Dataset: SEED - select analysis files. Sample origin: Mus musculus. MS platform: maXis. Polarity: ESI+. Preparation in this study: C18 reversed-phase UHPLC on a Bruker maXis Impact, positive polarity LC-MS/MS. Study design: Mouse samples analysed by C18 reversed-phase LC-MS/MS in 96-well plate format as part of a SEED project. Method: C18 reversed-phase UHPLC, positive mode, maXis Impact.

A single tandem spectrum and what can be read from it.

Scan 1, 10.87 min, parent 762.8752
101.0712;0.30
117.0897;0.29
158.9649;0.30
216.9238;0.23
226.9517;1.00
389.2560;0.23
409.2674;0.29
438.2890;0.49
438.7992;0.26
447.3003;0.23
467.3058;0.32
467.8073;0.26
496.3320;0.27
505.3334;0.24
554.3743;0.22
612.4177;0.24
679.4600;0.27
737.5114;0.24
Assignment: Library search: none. Formula: undetermined. Small ions: 101.0712 C4H9N2O+.
